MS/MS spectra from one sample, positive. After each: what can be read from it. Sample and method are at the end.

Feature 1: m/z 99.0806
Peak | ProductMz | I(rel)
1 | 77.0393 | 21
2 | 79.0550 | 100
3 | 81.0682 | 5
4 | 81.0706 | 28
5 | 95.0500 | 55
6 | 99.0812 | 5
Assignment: C6H11O+; most likely C6H10O as [M+H]+. No structure assigned. RT = 6.5 min

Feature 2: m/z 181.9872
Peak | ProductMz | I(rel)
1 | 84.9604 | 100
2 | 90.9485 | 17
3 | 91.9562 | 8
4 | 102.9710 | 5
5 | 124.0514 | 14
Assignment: Likely inorganic or metal-containing ion. A better scan would help confirm this. RT = 6.5 min

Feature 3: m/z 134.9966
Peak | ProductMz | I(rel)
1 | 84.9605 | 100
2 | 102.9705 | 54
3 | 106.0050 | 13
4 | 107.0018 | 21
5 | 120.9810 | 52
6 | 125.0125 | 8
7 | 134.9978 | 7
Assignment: Reads as calcium adduct ion (CaC2H7O4+). RT = 6.6 min

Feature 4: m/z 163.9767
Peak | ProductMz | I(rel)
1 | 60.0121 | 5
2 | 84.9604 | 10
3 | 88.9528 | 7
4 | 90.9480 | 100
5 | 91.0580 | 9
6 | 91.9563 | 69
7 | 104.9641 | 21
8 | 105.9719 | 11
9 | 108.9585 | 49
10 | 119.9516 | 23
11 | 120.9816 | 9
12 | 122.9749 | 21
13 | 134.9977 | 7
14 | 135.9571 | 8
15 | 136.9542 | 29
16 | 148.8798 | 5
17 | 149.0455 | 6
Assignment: Likely inorganic or metal-containing ion. RT = 6.7 min

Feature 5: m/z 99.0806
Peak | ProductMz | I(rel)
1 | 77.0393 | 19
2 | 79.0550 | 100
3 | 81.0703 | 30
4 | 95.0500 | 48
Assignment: C6H11O+; most likely C6H10O as [M+H]+. No structure assigned. RT = 6.6 min

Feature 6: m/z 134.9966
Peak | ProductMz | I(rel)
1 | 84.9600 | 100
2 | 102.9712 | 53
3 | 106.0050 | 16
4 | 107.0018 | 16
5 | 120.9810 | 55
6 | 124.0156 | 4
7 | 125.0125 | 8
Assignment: Likely metal adduct ion. RT = 6.6 min

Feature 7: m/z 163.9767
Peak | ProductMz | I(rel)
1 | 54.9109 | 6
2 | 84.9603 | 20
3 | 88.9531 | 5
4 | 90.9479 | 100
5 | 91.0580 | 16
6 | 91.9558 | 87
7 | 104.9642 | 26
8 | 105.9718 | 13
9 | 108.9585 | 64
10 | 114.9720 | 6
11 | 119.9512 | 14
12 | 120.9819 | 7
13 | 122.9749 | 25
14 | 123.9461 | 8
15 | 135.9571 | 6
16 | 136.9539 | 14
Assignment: Likely inorganic or metal-containing ion. RT = 6.5 min

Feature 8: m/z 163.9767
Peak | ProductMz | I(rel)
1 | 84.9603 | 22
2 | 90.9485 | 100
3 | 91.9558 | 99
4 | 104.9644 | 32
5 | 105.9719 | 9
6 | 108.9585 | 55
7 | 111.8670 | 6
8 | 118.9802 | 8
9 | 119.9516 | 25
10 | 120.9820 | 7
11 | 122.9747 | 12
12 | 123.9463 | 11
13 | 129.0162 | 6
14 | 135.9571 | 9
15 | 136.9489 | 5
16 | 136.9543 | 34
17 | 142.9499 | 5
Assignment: Likely inorganic or metal-containing ion. RT = 6.5 min

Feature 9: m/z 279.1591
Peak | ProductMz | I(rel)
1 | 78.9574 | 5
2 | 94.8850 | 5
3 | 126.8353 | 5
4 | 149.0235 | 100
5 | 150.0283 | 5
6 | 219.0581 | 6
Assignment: Tentatively Dibutyl phthalate, CCCCOC(=O)c1ccccc1C(=O)OCCCC or a related isomer (C16H22O4, [M+H]+). Class: Benzene and substituted derivatives. RT = 6.5 min.
Peak formulas, by exact mass: 149.0235 C8H5O3+
Possible structures for C16H22O4 [M+H]+ (probability): Dibutyl phthalate, CCCCOC(=O)c1ccccc1C(=O)OCCCC (0.52); Diisobutyl phthalate, CC(C)COC(=O)c1ccccc1C(=O)OCC(C)C (0.06); Octyl hydrogen phthalate, CCCCCCCCOC(=O)c1ccccc1C(=O)O (0.04); something else (0.38)

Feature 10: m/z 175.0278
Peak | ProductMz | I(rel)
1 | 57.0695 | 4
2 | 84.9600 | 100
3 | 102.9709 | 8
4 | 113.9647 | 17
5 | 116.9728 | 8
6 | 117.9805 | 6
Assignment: Likely inorganic or metal-containing ion. A better scan would help confirm this. RT = 6.5 min

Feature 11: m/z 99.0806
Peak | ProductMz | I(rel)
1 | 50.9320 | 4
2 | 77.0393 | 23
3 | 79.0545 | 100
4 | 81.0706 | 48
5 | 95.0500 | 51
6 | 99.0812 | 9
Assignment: C6H11O+; most likely C6H10O as [M+H]+. No structure assigned. RT = 6.6 min

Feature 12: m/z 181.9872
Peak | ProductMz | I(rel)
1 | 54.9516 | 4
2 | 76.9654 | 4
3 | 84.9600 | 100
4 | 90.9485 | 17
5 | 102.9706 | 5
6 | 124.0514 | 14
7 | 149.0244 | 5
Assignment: Likely inorganic or metal-containing ion. A better scan would help confirm this. RT = 6.6 min

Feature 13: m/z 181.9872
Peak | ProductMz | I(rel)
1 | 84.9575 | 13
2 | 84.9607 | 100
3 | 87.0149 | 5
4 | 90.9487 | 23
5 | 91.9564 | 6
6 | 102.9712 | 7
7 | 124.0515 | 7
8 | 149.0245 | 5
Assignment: Likely inorganic or metal-containing ion. RT = 6.4 min

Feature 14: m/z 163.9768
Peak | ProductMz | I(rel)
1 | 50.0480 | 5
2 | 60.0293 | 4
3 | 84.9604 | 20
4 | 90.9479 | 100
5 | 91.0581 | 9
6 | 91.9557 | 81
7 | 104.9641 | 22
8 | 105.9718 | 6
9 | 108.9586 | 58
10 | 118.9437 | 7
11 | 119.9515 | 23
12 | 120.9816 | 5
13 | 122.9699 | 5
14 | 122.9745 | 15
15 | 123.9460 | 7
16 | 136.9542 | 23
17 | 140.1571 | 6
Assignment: Likely inorganic or metal-containing ion. RT = 6.6 min

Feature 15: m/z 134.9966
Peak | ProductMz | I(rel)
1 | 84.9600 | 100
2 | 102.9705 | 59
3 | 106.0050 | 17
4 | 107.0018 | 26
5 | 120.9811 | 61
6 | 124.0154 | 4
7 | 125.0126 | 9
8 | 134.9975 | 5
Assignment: Likely inorganic or metal-containing ion. RT = 6.5 min

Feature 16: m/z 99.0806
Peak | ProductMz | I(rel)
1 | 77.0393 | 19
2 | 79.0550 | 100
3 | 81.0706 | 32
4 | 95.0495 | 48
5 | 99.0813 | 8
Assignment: C6H11O+; most likely C6H10O as [M+H]+. No structure assigned. RT = 6.5 min

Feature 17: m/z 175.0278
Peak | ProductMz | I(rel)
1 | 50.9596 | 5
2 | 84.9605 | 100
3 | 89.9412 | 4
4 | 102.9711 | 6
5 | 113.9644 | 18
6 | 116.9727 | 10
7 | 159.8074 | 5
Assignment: Likely inorganic or metal-containing ion. RT = 6.6 min

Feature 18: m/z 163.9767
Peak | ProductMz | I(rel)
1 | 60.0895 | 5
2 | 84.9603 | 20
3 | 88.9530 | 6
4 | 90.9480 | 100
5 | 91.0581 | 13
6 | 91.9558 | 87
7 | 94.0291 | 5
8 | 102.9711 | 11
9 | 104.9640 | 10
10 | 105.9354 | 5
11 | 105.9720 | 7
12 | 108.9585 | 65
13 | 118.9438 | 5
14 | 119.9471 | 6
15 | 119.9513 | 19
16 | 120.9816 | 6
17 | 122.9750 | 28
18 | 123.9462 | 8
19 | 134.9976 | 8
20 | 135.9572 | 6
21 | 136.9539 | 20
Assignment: Likely inorganic or metal-containing ion. RT = 6.4 min

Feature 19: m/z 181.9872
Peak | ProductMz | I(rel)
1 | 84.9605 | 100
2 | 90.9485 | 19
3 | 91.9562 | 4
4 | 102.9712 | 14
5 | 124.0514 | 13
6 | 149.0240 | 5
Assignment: Likely inorganic or metal-containing ion. A better scan would help confirm this. RT = 6.6 min

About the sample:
Mass spectrometer: Thermo Fusion
This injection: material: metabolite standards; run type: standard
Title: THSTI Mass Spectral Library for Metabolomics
Keywords: metabolomics, standards
